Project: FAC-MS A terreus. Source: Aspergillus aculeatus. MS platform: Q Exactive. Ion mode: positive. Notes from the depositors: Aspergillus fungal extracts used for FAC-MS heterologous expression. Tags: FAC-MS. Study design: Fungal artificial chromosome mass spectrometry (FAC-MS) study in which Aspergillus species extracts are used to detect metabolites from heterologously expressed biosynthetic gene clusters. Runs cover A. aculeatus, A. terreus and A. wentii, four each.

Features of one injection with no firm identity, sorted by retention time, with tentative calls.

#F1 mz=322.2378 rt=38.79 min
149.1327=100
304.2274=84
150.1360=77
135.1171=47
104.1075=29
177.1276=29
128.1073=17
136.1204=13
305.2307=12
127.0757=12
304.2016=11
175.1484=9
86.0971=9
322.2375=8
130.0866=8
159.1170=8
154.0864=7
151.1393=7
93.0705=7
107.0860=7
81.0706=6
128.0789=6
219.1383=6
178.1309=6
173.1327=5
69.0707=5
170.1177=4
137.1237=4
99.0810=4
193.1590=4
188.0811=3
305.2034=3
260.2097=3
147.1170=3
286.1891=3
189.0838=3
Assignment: By mass alone: 159.1170 C12H15+, 149.1327 C11H17+, 130.0866 C6H12NO2+, 128.1073 C7H14NO+, 127.0757 C7H11O2+, 107.0860 C8H11+, 104.1075 C5H14NO+, 93.0705 C7H9+, 86.0971 C5H12N+, 81.0706 C6H9+. Commonly read as 104.1075 (choline), though other structures fit. No formula scored well. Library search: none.

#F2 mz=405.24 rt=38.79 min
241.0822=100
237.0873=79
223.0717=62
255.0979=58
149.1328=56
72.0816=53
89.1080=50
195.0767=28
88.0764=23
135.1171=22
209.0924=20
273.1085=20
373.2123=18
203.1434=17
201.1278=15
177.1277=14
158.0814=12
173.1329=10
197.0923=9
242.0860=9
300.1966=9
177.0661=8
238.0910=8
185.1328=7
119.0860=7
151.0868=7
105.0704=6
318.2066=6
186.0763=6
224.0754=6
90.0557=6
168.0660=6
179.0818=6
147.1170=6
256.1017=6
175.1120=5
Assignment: By mass alone: 149.1328 C11H17+, 147.1170 C11H15+, 119.0860 C9H11+, 105.0704 C8H9+, 90.0557 C3H8NO2+, 89.1080 C4H13N2+, 88.0764 C4H10NO+, 72.0816 C4H10N+. No formula scored well. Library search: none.

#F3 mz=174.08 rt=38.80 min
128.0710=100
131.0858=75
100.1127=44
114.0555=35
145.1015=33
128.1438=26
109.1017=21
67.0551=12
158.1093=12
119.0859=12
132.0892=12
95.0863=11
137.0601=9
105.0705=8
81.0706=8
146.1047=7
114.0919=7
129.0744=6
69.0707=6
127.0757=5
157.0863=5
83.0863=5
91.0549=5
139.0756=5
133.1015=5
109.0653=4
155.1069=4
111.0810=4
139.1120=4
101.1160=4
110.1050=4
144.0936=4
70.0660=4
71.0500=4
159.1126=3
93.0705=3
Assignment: By mass alone: 109.1017 C8H13+, 105.0705 C8H9+, 95.0863 C7H11+, 81.0706 C6H9+, 69.0707 C5H9+, 67.0551 C5H7+. No formula scored well. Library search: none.
